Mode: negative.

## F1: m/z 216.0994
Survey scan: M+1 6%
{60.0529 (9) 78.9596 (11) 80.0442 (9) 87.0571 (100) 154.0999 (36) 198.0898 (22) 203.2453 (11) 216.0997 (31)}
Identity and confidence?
Tentatively Alanyl-l-glutamine, CC(N)C(=O)NC(CCC(N)=O)C(=O)O or a related isomer (C8H15N3O4, [M-H]-). Likely class: Carboxylic acids and derivatives. A better scan would help confirm this. Confidence 0.59. Retention 779 s. Energy setting: 53.
Possible structures for C8H15N3O4 [M-H]- (probability): Alanyl-l-glutamine, CC(N)C(=O)NC(CCC(N)=O)C(=O)O (59%) | none of these (41%)
Fragment ions: 87.0571 C3H7N2O- | 216.0997 C8H14N3O4- precursor

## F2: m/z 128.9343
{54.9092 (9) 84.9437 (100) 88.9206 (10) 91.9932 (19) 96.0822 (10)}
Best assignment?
Reads as inorganic or metal-containing ion. Confidence 0.65. Retention 779 s. Energy setting: 53.

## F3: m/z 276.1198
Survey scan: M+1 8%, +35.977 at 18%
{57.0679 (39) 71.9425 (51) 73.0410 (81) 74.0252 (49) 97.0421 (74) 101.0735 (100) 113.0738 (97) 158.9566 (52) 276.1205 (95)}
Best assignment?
Ion formula probably C10H18N3O6-. A better scan would help confirm this. Retention 786 s. Energy setting: 53.

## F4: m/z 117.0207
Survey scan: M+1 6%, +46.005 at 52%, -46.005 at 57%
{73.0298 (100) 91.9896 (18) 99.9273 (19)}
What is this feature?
Ion formula probably C5HN4-. This ion alone may not settle the call. Retention 786 s. Energy setting: 53.

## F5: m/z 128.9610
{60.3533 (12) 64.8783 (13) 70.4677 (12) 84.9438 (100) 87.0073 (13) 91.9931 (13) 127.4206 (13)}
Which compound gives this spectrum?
Reads as inorganic or metal-containing ion. A better scan would help confirm this. Confidence 0.78. The spectrum may be mixed. Retention 786 s. Energy setting: 53.

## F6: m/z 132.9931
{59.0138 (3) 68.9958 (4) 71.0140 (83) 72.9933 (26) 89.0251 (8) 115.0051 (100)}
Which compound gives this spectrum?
Fragments with one fitting formula: 71.0140 C3H3O2-. Formula: undetermined. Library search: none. The spectrum may be mixed. Retention 786 s. Energy setting: 53.

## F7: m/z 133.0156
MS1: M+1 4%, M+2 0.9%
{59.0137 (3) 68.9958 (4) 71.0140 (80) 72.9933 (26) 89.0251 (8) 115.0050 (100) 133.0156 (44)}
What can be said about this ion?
Ion formula probably C5HN4O-. A better scan would help confirm this. Retention 789 s. Energy setting: 53.

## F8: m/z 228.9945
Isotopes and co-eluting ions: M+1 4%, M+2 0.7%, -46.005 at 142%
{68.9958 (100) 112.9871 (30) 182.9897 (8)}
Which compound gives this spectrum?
Ion formula probably C4H3F6O4-. Confidence 0.84. Retention 789 s. Energy setting: 53.
Fragment ions: 68.9958 CF3- | 182.9897 C3HF6O2- loss of CH2O2

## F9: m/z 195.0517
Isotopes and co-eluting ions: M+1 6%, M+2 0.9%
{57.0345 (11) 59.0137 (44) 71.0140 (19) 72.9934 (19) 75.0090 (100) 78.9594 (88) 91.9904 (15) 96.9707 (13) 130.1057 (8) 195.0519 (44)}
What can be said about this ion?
Ion formula probably C6H11O7-. Likely class: Organooxygen compounds. Confidence 0.89. Retention 792 s. Energy setting: 53.
Fragment ions: 57.0345 C3H5O- | 59.0137 C2H3O2- | 71.0140 C3H3O2- | 72.9934 C2HO3- | 75.0090 C2H3O3- | 195.0519 C6H11O7- precursor

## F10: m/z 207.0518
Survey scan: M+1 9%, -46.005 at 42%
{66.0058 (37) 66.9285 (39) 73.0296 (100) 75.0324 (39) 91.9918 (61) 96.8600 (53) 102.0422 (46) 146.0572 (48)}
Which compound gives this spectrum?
Ion formula probably C7H11O7-. A better scan would help confirm this. Much of the strong signal is not assigned to this ion. Retention 792 s. Energy setting: 53.

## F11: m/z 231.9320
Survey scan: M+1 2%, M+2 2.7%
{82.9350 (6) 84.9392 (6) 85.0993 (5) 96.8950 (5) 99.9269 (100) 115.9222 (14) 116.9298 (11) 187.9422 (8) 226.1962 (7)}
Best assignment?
Reads as inorganic or metal-containing ion. Confidence 0.80. Retention 795 s. Energy setting: 53.

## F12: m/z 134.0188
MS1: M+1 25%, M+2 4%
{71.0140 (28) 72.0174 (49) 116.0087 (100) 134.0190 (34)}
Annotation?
Ion formula probably C5HN4O-. What was isolated is the M+1 isotope of that ion. Retention 795 s. Energy setting: 53.

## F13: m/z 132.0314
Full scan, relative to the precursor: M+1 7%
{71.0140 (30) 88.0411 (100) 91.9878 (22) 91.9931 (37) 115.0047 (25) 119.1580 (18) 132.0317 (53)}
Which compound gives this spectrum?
Neutral losses: NH3 to 115.0047, CO2 to 88.0411. Fragments with one fitting formula: 71.0140 C3H3O2-. Formula: undetermined. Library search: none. Retention 795 s. Energy setting: 53.

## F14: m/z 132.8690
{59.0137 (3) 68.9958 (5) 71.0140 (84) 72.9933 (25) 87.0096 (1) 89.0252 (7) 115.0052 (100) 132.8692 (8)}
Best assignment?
Formula: undetermined. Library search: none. The spectrum may be mixed. Retention 796 s. Energy setting: 53.

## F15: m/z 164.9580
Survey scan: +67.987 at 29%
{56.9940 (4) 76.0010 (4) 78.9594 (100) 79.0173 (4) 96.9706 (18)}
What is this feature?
Reads as inorganic or metal-containing ion. Confidence 0.65. Retention 799 s. Energy setting: 53.

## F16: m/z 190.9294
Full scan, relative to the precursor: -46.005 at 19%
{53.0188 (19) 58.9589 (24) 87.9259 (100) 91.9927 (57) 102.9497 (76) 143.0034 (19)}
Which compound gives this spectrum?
Reads as inorganic or metal-containing ion. Confidence 0.80. Retention 799 s. Energy setting: 53.

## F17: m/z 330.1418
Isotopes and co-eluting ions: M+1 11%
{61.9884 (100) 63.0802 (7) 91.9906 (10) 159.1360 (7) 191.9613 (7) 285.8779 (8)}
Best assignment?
Formula: undetermined. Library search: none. Retention 799 s. Energy setting: 53.

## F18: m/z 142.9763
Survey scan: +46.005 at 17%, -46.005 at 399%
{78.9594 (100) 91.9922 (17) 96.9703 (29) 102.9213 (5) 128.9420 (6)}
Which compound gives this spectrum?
Neutral losses: CH2O2 to 96.9703, CH2O2 + H2O to 78.9594. Formula: undetermined. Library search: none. Retention 799 s. Energy setting: 53.

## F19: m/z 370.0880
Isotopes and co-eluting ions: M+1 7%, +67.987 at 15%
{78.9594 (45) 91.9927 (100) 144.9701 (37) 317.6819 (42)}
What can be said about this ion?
Ion formula C10H22NNaO10P-; adduct and structure open. This ion alone may not settle the call. Much of the strong signal is not assigned to this ion. Retention 802 s. Energy setting: 53.

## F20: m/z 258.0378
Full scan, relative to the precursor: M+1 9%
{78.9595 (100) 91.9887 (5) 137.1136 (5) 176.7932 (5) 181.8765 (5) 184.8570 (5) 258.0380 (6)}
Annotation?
Reads as inorganic or metal-containing ion. Confidence 0.65. Retention 802 s. Energy setting: 53.

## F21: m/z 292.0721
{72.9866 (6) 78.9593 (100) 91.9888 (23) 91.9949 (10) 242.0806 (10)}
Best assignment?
[M+Cl]- of C8H20NO6P, probably Glycero-3-phosphocholine, C[N+](C)(C)CCOP(=O)([O-])OCC(O)CO. Confidence 0.86. Retention 806 s. Energy setting: 53.
Possible structures for C8H20NO6P [M+Cl]- (probability): Glycero-3-phosphocholine, C[N+](C)(C)CCOP(=O)([O-])OCC(O)CO (86%) | none of these (14%)

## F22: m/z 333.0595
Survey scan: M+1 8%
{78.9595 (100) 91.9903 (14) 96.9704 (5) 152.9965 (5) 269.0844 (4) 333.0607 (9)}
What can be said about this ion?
Likely formula C9H19O11P ([M-H]-, ion C9H18O11P-). Confidence 0.88. Retention 809 s. Energy setting: 53.
Possible structures for C9H19O11P [M-H]- (probability): Glycerylphosphoinositol, O=P(O)(OCC(O)CO)OC1C(O)C(O)C(O)C(O)C1O (26%) | O=P(O)(O)OCC(CO)OC1OC(CO)C(O)C(O)C1O (10%) | O=P(O)(O)OC1(CC(O)CO)C(O)C(O)C(O)C(O)C1O (8%) | O=P(O)(O)OC(C(O)CO)C1OC(CO)C(O)C(O)C1O (7%) | O=P(O)(O)OC1C(O)C(CO)OC(OCC(O)CO)C1O (5%) | none of these (44%)
Fragment ions: 78.9595 O3P- | 96.9704 H2O4P- | 152.9965 C3H6O5P- | 333.0607 C9H18O11P- precursor

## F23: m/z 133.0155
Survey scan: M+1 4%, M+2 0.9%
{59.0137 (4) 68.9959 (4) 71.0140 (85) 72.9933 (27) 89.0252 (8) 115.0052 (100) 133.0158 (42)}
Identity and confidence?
Ion formula probably C5HN4O-. A better scan would help confirm this. Retention 811 s. Energy setting: 53.

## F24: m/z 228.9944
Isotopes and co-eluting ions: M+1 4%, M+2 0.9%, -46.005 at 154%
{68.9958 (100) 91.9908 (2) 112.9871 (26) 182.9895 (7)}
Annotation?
Ion formula probably C4H3F6O4-. Confidence 0.84. Retention 811 s. Energy setting: 53.
Fragment ions: 68.9958 CF3- | 182.9895 C3HF6O2- loss of CH2O2

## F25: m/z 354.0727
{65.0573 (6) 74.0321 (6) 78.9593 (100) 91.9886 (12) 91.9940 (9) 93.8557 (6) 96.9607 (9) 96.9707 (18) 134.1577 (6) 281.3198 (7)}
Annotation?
Reads as inorganic or metal-containing ion. Confidence 0.80. Retention 812 s. Energy setting: 53.

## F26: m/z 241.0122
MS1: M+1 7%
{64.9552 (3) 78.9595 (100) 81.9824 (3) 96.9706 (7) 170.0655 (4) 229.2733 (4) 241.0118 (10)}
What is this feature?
Reads as inorganic or metal-containing ion. Confidence 0.65. Retention 815 s. Energy setting: 53.

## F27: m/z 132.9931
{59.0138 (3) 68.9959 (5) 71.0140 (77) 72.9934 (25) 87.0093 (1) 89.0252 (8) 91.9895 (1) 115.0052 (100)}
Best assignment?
Fragments with one fitting formula: 71.0140 C3H3O2-. Formula: undetermined. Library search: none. The spectrum may be mixed. Retention 815 s. Energy setting: 53.

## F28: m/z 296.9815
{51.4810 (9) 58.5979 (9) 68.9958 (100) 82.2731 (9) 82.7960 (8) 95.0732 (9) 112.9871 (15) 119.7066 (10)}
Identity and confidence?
Ion formula probably C5H4F6NaO6-. This ion alone may not settle the call. Confidence 0.80. Retention 815 s. Energy setting: 53.

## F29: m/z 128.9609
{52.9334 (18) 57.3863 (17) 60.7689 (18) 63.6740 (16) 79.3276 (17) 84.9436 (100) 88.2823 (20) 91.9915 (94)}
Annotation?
Reads as inorganic or metal-containing ion. Confidence 0.80. The spectrum may be mixed. Retention 815 s. Energy setting: 53.

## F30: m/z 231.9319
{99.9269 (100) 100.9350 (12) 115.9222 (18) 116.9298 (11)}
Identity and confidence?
Reads as inorganic or metal-containing ion. Confidence 0.80. Retention 818 s. Energy setting: 53.

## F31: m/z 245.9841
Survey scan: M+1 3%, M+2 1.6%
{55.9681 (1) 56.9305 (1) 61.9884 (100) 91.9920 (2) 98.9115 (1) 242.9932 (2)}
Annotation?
Formula candidates: C4H9NO7PS-, score 0.63. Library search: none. Retention 821 s. Energy setting: 53.

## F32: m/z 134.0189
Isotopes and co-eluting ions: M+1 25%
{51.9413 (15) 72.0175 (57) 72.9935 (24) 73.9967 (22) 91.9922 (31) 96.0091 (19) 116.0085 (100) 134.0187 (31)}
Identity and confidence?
Ion formula probably C5HN4O-. What was isolated is the M+1 isotope of that ion. Retention 821 s. Energy setting: 53.

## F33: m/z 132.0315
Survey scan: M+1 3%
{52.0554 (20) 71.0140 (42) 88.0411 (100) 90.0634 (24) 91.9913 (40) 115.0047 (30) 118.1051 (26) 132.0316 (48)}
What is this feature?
Neutral losses: NH3 to 115.0047, CO2 to 88.0411. Fragments with one fitting formula: 71.0140 C3H3O2-. Formula: undetermined. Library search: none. Retention 821 s. Energy setting: 53.

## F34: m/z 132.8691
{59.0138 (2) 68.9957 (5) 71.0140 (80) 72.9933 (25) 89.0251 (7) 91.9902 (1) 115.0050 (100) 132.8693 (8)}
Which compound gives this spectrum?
Formula: undetermined. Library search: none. The spectrum may be mixed. Retention 821 s. Energy setting: 53.

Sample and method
Mass spectrometer: Thermo Q Exactive Orbitrap
Run type: pooled QC
This injection: material: Duodenum; chromatography: HILIC; Merck SeQuant ZIC-HILIC (150 x 2.1 mm, 5 µm)
Project: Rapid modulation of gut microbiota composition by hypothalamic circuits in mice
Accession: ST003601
